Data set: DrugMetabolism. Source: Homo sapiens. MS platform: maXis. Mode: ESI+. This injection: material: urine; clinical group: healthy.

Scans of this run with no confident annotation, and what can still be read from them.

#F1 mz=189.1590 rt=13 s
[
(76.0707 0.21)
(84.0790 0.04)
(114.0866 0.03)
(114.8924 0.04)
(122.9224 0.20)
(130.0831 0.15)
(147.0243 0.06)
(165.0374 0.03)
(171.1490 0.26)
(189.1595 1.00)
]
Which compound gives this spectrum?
Composition C9H21N2O2+; not identified further.

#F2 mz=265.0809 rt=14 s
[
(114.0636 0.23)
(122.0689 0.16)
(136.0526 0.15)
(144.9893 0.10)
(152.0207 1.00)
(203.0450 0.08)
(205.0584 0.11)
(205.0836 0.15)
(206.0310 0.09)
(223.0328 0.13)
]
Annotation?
Mass differences fit C3H6 to 223.0328, C2H4O2 to 205.0584. By mass alone: 114.0636 C4H8N3O+.

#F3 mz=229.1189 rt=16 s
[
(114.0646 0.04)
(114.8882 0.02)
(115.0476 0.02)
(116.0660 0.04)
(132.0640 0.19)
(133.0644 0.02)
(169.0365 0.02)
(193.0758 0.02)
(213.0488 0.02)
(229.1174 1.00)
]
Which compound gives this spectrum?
By mass alone: 132.0640 C5H10NO3+.

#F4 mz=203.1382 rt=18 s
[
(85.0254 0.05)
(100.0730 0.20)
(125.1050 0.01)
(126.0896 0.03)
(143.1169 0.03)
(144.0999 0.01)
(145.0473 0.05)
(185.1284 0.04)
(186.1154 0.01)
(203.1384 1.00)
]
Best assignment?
C9H19N2O3+; most likely C9H18N2O3 as [M+H]+. No structure assigned.

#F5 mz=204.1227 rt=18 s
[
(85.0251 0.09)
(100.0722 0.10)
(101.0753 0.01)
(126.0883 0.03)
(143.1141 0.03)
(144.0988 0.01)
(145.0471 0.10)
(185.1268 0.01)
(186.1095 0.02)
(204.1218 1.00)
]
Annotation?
Composition C9H18NO4+; not identified further. This scan alone may not settle the call.

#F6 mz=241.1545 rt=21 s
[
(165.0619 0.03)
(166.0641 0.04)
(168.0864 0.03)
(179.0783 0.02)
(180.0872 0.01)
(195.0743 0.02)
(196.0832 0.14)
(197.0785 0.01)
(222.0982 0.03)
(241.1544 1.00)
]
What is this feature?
Best ion formula, uncertain: C12H21N2O3+.

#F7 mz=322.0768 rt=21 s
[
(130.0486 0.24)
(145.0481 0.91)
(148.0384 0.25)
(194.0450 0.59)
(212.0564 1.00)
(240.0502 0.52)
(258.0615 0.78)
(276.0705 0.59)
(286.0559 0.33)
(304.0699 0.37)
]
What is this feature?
C11H16NO10+; most likely C11H15NO10 as [M+H]+. No structure assigned. Class: Carboxylic acids and derivatives.
Annotated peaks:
  286.0559 = C11H12NO8+ (2 H2O lost)
  276.0705 = C10H14NO8+ (CH2O2 lost)
  240.0502 = C10H10NO6+ (CH6O4 lost)
  194.0450 = C9H8NO4+ (C2H8O6 lost)
  148.0384 = C8H6NO2+ (C3H10O8 lost)
  145.0481 = C6H9O4+ (C5H7NO6 lost)
  130.0486 = C5H8NO3+ (C6H8O7 lost)
Ranked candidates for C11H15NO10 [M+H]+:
  O=C(O)CCC(NC(=O)CC(O)(CC(=O)O)C(=O)O)C(=O)O: 14%
  O=C(O)CCC(NC(CC(C(=O)O)C(=O)O)C(=O)O)C(=O)O (in silico): 5%
  other: 81%

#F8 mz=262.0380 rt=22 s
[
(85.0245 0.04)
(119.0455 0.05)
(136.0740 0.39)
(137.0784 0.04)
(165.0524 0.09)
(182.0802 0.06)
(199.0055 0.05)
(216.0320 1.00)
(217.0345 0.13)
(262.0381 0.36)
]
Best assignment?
Likely tyrosine O-sulfate, NC(Cc1ccc(OS(=O)(=O)O)cc1)C(=O)O (C9H11NO6S, [M+H]+). Class: Carboxylic acids and derivatives.
Annotated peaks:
  262.0381 = C9H12NO6S+ precursor
  216.0320 = C8H10NO4S+ (CH2O2 lost)
  199.0055 = C8H7O4S+ (CH5NO2 lost)
  182.0802 = C9H12NO3+ (*Oc1ccc(CC(N)C(=O)O)cc1)
  165.0524 = C9H9O3+ (H3NO3S lost)
  136.0740 = C8H10NO+ tyrosine immonium
Ranked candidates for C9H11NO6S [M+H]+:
  tyrosine O-sulfate, NC(Cc1ccc(OS(=O)(=O)O)cc1)C(=O)O: 73%
  other: 27%
